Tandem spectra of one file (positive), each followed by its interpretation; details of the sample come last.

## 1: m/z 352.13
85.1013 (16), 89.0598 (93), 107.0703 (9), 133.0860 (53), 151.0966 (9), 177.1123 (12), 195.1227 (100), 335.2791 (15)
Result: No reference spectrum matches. No confident formula. Small ions: 151.0966 C6H15O4+, 133.0860 C6H13O3+, 107.0703 C4H11O3+, 89.0598 C4H9O2+, 85.1013 C6H13+. Often a marker: 133.0860 (polyethylene glycol unit), 89.0598 (polyethylene glycol unit); isomers are possible. Retention time: 10.3 min.

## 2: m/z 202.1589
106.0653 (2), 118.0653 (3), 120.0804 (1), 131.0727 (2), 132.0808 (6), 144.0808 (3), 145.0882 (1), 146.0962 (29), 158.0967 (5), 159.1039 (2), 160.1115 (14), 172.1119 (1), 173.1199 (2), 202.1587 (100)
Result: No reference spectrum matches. No confident formula. Small ions: 158.0967 C11H12N+, 146.0962 C10H12N+, 144.0808 C10H10N+, 132.0808 C9H10N+, 118.0653 C8H8N+, 106.0653 C7H8N+. Retention time: 10.4 min.

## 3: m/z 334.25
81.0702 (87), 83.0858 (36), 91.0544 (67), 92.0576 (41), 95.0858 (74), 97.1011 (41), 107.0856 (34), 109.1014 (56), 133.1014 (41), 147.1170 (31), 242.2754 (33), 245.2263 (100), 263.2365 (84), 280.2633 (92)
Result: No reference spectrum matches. No confident formula. Small ions: 147.1170 C11H15+, 133.1014 C10H13+, 109.1014 C8H13+, 107.0856 C8H11+, 97.1011 C7H13+, 95.0858 C7H11+, 91.0544 C7H7+, 83.0858 C6H11+, 81.0702 C6H9+. Often a marker: 91.0544 (benzyl or tropylium); isomers are possible. Retention time: 10.5 min.

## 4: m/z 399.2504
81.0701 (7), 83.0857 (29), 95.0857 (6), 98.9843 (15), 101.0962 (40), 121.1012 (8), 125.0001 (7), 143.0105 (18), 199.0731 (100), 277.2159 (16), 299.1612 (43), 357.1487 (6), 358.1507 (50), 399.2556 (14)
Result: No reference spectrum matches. No confident formula. Small ions: 121.1012 C9H13+, 101.0962 C6H13O+, 95.0857 C7H11+, 83.0857 C6H11+, 81.0701 C6H9+. Retention time: 10.5 min.

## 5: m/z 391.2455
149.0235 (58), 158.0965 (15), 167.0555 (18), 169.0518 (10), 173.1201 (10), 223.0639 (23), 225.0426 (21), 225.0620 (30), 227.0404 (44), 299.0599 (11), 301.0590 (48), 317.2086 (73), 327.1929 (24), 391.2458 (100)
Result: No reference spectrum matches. No confident formula. Small ions: 158.0965 C11H12N+. Retention time: 10.5 min.

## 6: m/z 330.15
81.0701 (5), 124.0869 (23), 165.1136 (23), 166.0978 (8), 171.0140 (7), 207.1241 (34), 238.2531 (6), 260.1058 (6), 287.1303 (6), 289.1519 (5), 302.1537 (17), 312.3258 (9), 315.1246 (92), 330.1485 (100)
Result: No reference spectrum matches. No confident formula. Small ions: 166.0978 C8H12N3O+, 165.1136 C8H13N4+, 124.0869 C6H10N3+, 81.0701 C6H9+. Retention time: 10.3 min.

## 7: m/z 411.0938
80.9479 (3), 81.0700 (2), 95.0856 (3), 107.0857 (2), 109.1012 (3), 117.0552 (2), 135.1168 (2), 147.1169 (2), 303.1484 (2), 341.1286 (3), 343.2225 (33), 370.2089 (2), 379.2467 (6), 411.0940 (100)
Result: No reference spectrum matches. No confident formula. Small ions: 147.1169 C11H15+, 135.1168 C10H15+, 117.0552 C5H9O3+, 109.1012 C8H13+, 107.0857 C8H11+, 95.0856 C7H11+, 81.0700 C6H9+. Retention time: 10.5 min.

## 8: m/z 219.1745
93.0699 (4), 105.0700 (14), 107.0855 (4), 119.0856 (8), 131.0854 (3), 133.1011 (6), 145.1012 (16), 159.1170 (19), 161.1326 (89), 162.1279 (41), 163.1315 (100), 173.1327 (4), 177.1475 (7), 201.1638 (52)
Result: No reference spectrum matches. No confident formula. Small ions: 162.1279 C11H16N+, 161.1326 C12H17+, 159.1170 C12H15+, 145.1012 C11H13+, 133.1011 C10H13+, 119.0856 C9H11+, 105.0700 C8H9+. Retention time: 10.4 min.

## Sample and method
Source given for the study: environmental samples
MS platform: Q Exactive
Preparation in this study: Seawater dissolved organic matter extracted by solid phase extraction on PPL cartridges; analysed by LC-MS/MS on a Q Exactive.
Sample metadata: setting: coral reef; extract: PPL solid phase extraction; material: coral reef seawater dissolved organic matter
Project: Coral Reef DOM - HRAMP
